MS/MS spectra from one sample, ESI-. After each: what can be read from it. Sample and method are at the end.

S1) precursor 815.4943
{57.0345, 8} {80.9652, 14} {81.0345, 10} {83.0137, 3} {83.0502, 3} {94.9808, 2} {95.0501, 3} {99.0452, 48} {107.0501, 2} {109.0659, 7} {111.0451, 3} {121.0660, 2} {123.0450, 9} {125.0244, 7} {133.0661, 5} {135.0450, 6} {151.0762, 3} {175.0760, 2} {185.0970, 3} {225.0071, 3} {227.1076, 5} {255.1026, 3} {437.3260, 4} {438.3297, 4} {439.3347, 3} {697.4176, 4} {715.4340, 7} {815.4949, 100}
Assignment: By mass alone: 125.0244 C6H5O3-, 123.0450 C7H7O2-, 111.0451 C6H7O2-, 109.0659 C7H9O-, 107.0501 C7H7O-, 99.0452 C5H7O2-, 95.0501 C6H7O-, 83.0502 C5H7O-, 83.0137 C4H3O2-, 81.0345 C5H5O-, 57.0345 C3H5O-. CE 27.5.

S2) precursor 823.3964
{59.0138, 100}[C2H3O2-] {71.0138, 38}[C3H3O2-] {73.0295, 58}[C3H5O2-] {83.0139, 16}[C4H3O2-] {85.0294, 4} {89.0244, 11}[C3H5O3-] {96.9600, 4} {101.0244, 50}[C4H5O3-] {113.0244, 15}[C5H5O3-] {119.0348, 5}[C4H7O4-] {131.0352, 6}[C5H7O4-] {143.0349, 5}[C6H7O4-] {149.0456, 15}[C5H9O5-] {155.0346, 2} {161.0455, 27}[C6H9O5-] {191.0556, 2} {203.0560, 3} {221.0668, 13}[C8H13O7-]
Assignment: Best ion formula, uncertain: C38H63O19-. CE 27.5.

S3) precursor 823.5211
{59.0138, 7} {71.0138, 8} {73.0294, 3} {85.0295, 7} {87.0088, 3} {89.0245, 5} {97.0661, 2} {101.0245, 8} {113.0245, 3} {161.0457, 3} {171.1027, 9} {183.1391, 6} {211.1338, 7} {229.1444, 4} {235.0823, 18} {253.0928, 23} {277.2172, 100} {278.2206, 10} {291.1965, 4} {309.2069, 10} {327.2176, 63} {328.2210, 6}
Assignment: By mass alone: 171.1027 C9H15O3-, 101.0245 C4H5O3-, 85.0295 C4H5O2-, 71.0138 C3H3O2-, 59.0138 C2H3O2-. CE 27.5.

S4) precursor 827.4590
{61.9883, 11} {65.0031, 5}[C4HO-] {65.0394, 4}[C5H5-] {67.0189, 4}[C4H3O-] {68.9980, 4}[C3HO2-] {81.0346, 19}[C5H5O-] {83.0137, 5}[C4H3O2-] {83.0502, 17}[C5H7O-] {85.0295, 19}[C4H5O2-] {93.0345, 7}[C6H5O-] {99.0452, 36}[C5H7O2-] {107.0503, 5}[C7H7O-] {109.0295, 8}[C6H5O2-] {125.0245, 43}[C6H5O3-] {135.0454, 4}[C8H7O2-] {137.0243, 5}[C7H5O3-] {153.0191, 6}[C7H5O4-] {161.0609, 4}[C10H9O2-] {183.0812, 5}[C13H11O-] {211.0605, 7} {225.0916, 4} {325.2747, 4} {451.3073, 17}[C26H43O6-] {529.1705, 6} {587.2096, 5} {727.4044, 8} {809.4484, 5}[C46H65O12- (loss of H2O)] {827.4585, 100}[precursor]
Assignment: Best ion formula, uncertain: C46H67O13-. CE 27.5.

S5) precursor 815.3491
{59.0136, 2} {61.9883, 30} {80.9651, 12} {94.9810, 2} {99.0452, 100}[C5H7O2-] {100.0487, 3} {143.0502, 4} {157.0657, 2} {159.0816, 6}[C11H11O-] {161.0605, 3} {171.0816, 4} {183.0814, 3} {186.0682, 2} {198.0686, 3} {201.0919, 10}[C13H13O2-] {213.0920, 8}[C14H13O2-] {215.0713, 2} {225.0078, 2} {229.0869, 10}[C14H13O3-] {231.1024, 37}[C14H15O3-] {232.1058, 4} {245.0818, 16}[C14H13O4-] {257.0818, 8}[C15H13O4-] {275.0924, 15}[C15H15O5-] {475.1962, 4}
Assignment: Best ion formula, uncertain: C42H55O16-. CE 27.5.

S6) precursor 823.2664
{59.0138, 3} {148.0530, 100}[C9H8O2-•] {149.0562, 4} {163.0764, 91}[C10H11O2-] {164.0798, 5}
Assignment: Best ion formula, uncertain: C38H47O20-. CE 27.5.
Candidates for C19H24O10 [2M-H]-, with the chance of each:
  C=CCc1ccc(OC2OC(COC(=O)CC(=O)O)C(O)C(O)C2O)c(OC)c1 0.30
  other 0.70

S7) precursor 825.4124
{59.0138, 100}[C2H3O2-] {61.9883, 9} {71.0138, 30}[C3H3O2-] {73.0295, 7}[C3H5O2-] {83.0138, 5}[C4H3O2-] {85.0295, 20}[C4H5O2-] {87.0087, 4} {89.0244, 6}[C3H5O3-] {97.0293, 4} {99.0088, 4}[C4H3O3-] {101.0244, 16}[C4H5O3-] {113.0245, 18}[C5H5O3-] {124.0165, 4} {125.0246, 14}[C6H5O3-] {143.0350, 5}[C6H7O4-] {191.0554, 6} {473.3500, 7}[C26H49O7-] {491.3572, 4} {617.3899, 26} {618.3934, 5} {635.4008, 61} {636.4028, 12} {653.4103, 17} {654.4142, 4} {677.4098, 15} {678.4131, 4} {695.4214, 23} {696.4245, 6}
Assignment: Best ion formula, uncertain: C38H65O19-. CE 27.5.

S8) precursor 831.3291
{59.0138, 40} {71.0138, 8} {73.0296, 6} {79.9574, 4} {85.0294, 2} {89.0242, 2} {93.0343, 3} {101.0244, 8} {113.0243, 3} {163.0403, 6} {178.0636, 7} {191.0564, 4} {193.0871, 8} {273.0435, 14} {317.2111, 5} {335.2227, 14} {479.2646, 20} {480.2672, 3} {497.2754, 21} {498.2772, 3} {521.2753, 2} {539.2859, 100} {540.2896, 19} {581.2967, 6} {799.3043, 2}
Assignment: By mass alone: 101.0244 C4H5O3-, 73.0296 C3H5O2-, 71.0138 C3H3O2-, 59.0138 C2H3O2-. CE 27.5.

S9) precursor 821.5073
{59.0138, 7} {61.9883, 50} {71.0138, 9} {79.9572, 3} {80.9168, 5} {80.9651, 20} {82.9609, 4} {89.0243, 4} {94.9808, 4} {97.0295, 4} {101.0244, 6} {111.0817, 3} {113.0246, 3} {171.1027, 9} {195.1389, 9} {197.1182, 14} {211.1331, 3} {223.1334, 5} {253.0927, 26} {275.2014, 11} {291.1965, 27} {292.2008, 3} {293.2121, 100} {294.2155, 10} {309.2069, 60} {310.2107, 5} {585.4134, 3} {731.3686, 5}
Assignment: By mass alone: 101.0244 C4H5O3-, 71.0138 C3H3O2-, 59.0138 C2H3O2-. CE 27.5.

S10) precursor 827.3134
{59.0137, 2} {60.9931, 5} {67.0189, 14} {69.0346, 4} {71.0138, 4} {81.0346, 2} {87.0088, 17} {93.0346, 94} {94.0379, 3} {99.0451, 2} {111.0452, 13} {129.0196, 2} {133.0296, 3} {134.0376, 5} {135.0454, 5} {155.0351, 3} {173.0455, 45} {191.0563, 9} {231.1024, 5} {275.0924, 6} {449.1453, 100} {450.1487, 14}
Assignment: By mass alone: 111.0452 C6H7O2-, 93.0346 C6H5O-, 87.0088 C3H3O3-, 67.0189 C4H3O-. CE 27.5.

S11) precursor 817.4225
{59.0138, 7}[C2H3O2-] {71.0138, 8}[C3H3O2-] {73.0294, 5}[C3H5O2-] {85.0296, 4} {101.0243, 6}[C4H5O3-] {113.0245, 3} {122.0376, 5} {134.0376, 4} {135.0450, 3} {148.0532, 3} {149.0607, 16}[C9H9O2-] {161.0453, 6}[C6H9O5-] {161.0605, 4}[C10H9O2-] {176.0842, 100}[C11H12O2-•] {177.0886, 7} {189.0920, 2} {191.0565, 2} {191.1078, 58}[C12H15O2-] {192.1106, 3} {205.0869, 3} {229.1226, 2} {264.1360, 4} {265.1444, 92}[C15H21O4-] {266.1481, 8} {427.1986, 5}[C21H31O9-]
Assignment: Best ion formula, uncertain: C40H65O17-. CE 27.5.

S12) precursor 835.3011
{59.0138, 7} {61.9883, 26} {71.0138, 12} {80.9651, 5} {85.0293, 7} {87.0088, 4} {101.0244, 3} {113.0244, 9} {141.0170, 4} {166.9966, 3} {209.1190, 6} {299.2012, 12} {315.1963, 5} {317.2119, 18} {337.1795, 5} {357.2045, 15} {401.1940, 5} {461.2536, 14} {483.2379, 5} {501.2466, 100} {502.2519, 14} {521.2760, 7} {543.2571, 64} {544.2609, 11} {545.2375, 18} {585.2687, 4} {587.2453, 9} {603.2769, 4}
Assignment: By mass alone: 113.0244 C5H5O3-, 85.0293 C4H5O2-, 71.0138 C3H3O2-, 59.0138 C2H3O2-. CE 27.5.

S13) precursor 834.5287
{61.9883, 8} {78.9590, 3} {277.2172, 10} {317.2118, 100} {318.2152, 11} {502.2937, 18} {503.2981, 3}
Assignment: Best ion formula, uncertain: C46H77NO10P-. CE 27.5.

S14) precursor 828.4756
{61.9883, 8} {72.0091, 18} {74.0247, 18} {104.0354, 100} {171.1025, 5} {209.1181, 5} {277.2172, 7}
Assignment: By mass alone: 104.0354 C3H6NO3-, 74.0247 C2H4NO2-, 72.0091 C2H2NO2-. CE 27.5.

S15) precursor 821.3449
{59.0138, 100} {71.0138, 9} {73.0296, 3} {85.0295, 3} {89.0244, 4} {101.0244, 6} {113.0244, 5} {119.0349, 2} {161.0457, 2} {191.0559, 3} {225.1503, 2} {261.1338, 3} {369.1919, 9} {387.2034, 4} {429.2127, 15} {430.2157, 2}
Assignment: By mass alone: 101.0244 C4H5O3-, 71.0138 C3H3O2-, 59.0138 C2H3O2-. CE 27.5.

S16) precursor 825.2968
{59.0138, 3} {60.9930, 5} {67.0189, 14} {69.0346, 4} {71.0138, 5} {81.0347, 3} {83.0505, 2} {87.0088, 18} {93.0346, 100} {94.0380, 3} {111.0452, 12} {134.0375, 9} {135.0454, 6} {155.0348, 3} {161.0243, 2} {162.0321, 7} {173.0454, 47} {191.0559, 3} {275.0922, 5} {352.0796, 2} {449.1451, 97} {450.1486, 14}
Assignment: By mass alone: 111.0452 C6H7O2-, 93.0346 C6H5O-, 87.0088 C3H3O3-, 67.0189 C4H3O-. CE 27.5.

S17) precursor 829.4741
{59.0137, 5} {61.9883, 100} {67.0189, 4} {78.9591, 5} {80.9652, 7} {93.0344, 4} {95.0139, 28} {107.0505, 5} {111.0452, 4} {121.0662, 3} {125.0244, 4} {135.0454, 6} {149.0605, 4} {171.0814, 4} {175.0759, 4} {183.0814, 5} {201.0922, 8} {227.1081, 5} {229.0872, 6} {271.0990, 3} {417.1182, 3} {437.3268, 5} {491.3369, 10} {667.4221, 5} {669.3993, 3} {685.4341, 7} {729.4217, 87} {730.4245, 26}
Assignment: By mass alone: 107.0505 C7H7O-, 95.0139 C5H3O2-. CE 27.5.

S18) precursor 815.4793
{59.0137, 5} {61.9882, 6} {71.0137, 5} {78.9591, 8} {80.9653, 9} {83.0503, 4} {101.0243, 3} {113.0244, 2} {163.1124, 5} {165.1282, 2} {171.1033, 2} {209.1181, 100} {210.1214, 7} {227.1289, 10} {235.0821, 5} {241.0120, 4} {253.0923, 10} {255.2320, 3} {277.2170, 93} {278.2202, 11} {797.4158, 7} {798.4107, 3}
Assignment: By mass alone: 71.0137 C3H3O2-, 59.0137 C2H3O2-. CE 27.5.

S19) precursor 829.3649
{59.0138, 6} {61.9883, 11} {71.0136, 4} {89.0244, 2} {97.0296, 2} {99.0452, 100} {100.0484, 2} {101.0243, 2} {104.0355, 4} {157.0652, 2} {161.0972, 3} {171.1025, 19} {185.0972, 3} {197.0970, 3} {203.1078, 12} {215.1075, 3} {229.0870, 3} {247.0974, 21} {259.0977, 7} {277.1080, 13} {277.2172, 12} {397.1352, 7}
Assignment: By mass alone: 99.0452 C5H7O2-, 59.0138 C2H3O2-. CE 27.5.

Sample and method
Species named by the depositors: Helianthus annuus
Instrument: Q Exactive
Title: Reference metabolome of Helianthus annuus, several tissues, redundant spectra removed
